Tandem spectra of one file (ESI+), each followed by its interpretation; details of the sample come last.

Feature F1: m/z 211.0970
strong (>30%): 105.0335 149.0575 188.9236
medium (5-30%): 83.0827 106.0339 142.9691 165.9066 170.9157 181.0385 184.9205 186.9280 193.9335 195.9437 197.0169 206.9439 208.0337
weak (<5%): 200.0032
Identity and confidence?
Ion formula C11H15O4+; adduct and structure open. This scan alone may not settle the call. Much of the strong signal is not assigned to this ion. It comes off at 686 s.

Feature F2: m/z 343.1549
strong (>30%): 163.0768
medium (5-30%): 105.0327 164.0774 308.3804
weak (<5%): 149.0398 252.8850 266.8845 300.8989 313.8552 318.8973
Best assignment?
Ion formula C20H23O5+; adduct and structure open. This scan alone may not settle the call. It comes off at 686 s.

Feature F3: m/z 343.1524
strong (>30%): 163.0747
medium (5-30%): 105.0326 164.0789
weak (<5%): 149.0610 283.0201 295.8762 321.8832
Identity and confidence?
[M+H]+ of C20H22O5; a weak lead is Di(propylene glycol) dibenzoate, CC(COCC(C)OC(=O)c1ccccc1)OC(=O)c1ccccc1 or something close to it. This scan alone may not settle the call. Estimated probability 0.68. It comes off at 687 s.
Chance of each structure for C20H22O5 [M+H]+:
Di(propylene glycol) dibenzoate, CC(COCC(C)OC(=O)c1ccccc1)OC(=O)c1ccccc1 0.42
2-(2-benzoyloxypropoxy)propyl benzoate, CC(COC(=O)c1ccccc1)OCC(C)OC(=O)c1ccccc1 0.07
3-(3-benzoyloxypropoxy)propyl benzoate, O=C(OCCCOCCCOC(=O)c1ccccc1)c1ccccc1 0.07
something else 0.44
Assigned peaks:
163.0747: C10H11O2+
105.0326: C7H5O+

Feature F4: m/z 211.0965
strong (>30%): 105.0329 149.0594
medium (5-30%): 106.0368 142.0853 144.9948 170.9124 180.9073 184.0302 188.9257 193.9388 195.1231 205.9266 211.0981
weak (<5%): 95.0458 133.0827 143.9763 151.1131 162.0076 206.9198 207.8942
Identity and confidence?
Likely 2-(2-Hydroxyethoxy)ethyl benzoate, O=C(OCCOCCO)c1ccccc1 (C11H14O4, [M+H]+). Likely class: Benzene and substituted derivatives. Estimated probability 0.74. It comes off at 688 s.
Chance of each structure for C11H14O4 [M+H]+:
2-(2-Hydroxyethoxy)ethyl benzoate, O=C(OCCOCCO)c1ccccc1 0.74
something else 0.26
Assigned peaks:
211.0981: C11H15O4+ precursor
149.0594: C9H9O2+ (piece *CCOC(=O)c1ccccc1)
105.0329: C7H5O+ benzoyl

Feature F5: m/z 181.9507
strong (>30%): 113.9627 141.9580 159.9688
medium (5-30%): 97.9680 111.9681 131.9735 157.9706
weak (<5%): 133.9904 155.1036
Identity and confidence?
Likely inorganic or metal-containing ion. Estimated probability 0.80. It comes off at 698 s.

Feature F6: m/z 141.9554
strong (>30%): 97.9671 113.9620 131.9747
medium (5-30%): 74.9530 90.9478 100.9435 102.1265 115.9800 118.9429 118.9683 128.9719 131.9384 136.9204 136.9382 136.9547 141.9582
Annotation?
Likely inorganic or metal-containing ion. Estimated probability 0.80. It comes off at 714 s.

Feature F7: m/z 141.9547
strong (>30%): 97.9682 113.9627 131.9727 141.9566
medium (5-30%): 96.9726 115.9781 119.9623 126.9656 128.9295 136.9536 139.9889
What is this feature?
Likely inorganic or metal-containing ion. Estimated probability 0.80. It comes off at 715 s.

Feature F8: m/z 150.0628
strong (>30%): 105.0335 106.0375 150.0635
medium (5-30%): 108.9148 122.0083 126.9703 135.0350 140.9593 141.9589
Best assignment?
Ion formula C9H9O2+; adduct and structure open. What was isolated is the M+1 isotope of that ion. It comes off at 741 s.

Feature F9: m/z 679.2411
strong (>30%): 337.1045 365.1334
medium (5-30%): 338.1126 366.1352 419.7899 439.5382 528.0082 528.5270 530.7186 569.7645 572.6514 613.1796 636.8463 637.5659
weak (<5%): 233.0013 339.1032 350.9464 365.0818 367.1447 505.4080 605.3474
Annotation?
Ion formula probably C35H35N8O5S+. This scan alone may not settle the call. Estimated probability 0.70. It comes off at 762 s.
Chance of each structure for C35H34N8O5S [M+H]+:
[C-]#[N+]C(=Cc1cc2c(s1)-c1ccc(N(C)CCOC(=O)NCc3ccc(COc4nc(N)nc5nc[nH]c45)cc3)cc1C2(C)C)C(=O)OC 0.20
COC(=O)C(C#N)=Cc1cc2c(s1)-c1ccc(N(C)CCOC(=O)NCc3ccc(COc4nc(N)nc5nc[nH]c45)cc3)cc1C2(C)C 0.10
something else 0.70
Assigned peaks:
613.1796: C33H25N8O3S+ (loss of C2H10O2)
338.1126: C18H16N3O4+

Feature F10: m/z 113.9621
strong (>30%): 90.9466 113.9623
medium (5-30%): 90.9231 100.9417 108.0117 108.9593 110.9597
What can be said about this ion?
Likely inorganic or metal-containing ion. This scan alone may not settle the call. Estimated probability 0.51. It comes off at 763 s.

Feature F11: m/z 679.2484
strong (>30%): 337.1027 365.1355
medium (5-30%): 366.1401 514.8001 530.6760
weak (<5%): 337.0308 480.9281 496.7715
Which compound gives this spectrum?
Ion formula probably C35H35N8O5S+. This scan alone may not settle the call. Estimated probability 0.72. It comes off at 770 s.
Chance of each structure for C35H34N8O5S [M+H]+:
[C-]#[N+]C(=Cc1cc2c(s1)-c1ccc(N(C)CCOC(=O)NCc3ccc(COc4nc(N)nc5nc[nH]c45)cc3)cc1C2(C)C)C(=O)OC 0.13
COC(=O)C(C#N)=Cc1cc2c(s1)-c1ccc(N(C)CCOC(=O)NCc3ccc(COc4nc(N)nc5nc[nH]c45)cc3)cc1C2(C)C 0.05
something else 0.82

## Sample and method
Species: Homo sapiens
Instrument: maXis
Preparation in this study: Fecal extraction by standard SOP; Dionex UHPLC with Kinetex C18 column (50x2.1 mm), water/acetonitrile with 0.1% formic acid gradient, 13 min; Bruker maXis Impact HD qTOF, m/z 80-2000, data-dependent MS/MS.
Material: feces
Study: Danone fermentation study
